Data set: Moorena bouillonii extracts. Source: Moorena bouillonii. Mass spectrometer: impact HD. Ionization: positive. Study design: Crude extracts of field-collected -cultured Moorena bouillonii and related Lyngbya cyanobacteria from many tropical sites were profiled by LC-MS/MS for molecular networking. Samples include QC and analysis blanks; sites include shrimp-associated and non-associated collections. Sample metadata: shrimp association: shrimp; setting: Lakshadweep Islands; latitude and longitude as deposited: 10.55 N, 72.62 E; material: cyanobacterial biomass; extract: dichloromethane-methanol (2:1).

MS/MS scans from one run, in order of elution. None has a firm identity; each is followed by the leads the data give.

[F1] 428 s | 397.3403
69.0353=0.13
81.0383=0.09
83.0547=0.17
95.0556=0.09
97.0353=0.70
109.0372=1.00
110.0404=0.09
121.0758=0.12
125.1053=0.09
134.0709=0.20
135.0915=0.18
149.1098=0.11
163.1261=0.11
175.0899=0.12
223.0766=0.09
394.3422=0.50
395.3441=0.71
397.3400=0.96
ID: Small ions: 135.0915 C8H11N2+, 134.0709 C7H8N3+, 121.0758 C7H9N2+.

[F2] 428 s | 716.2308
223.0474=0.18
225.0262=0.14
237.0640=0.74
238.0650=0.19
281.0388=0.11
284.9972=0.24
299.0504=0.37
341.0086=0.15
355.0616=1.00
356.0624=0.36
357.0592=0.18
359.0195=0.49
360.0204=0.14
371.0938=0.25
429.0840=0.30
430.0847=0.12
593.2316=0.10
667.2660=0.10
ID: Ranked ion formulas (unconfirmed): C33H38N3O15+ 0.19.

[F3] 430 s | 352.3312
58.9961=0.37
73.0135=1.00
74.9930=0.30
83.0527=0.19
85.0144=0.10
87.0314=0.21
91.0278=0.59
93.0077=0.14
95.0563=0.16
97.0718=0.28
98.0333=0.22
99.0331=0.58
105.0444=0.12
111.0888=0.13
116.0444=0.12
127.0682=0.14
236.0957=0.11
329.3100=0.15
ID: Small ions: 105.0444 C6H5N2+.
